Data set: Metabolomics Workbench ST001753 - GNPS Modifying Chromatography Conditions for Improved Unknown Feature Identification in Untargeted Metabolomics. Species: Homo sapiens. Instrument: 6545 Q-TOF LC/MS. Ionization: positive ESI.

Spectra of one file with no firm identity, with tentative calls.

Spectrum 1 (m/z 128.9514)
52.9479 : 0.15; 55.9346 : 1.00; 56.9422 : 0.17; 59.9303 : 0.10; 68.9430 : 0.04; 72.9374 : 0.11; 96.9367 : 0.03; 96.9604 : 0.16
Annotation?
Likely inorganic or metal-containing ion. Estimated probability 0.80.

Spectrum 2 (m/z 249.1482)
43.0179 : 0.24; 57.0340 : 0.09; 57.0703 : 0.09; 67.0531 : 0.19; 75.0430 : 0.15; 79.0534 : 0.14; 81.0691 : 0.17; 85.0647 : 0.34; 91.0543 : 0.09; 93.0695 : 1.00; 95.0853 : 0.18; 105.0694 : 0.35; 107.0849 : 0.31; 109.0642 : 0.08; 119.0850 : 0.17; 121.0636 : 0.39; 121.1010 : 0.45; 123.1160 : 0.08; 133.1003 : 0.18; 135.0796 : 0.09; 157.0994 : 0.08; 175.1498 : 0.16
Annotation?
Ion C15H21O3+, likely [M+H]+ of C15H20O3; structure open. Estimated probability 0.71.
Assigned peaks: 43.0179 C2H3O+; 57.0340 C3H5O+; 57.0703 C4H9+; 75.0430 C3H7O2+; 79.0534 C6H7+; 81.0691 C6H9+; 85.0647 C5H9O+; 91.0543 C7H7+; 93.0695 C7H9+; 95.0853 C7H11+; 105.0694 C8H9+; 107.0849 C8H11+; 109.0642 C7H9O+; 119.0850 C9H11+; 121.0636 C8H9O+; 121.1010 C9H13+; 123.1160 C9H15+; 133.1003 C10H13+; 135.0796 C9H11O+

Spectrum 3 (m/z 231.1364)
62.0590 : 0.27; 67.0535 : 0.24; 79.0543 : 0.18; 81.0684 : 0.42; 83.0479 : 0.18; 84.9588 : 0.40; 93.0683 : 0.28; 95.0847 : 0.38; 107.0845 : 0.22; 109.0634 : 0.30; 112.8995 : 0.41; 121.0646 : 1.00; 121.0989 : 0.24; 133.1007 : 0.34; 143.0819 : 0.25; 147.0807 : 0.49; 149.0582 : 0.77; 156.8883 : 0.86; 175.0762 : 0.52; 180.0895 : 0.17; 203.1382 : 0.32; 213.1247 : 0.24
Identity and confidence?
Precursor loses H2O to 213.1247. Low-mass fragments fit 133.1007 C10H13+, 121.0646 C8H9O+, 95.0847 C7H11+, 79.0543 C6H7+, 67.0535 C5H7+.
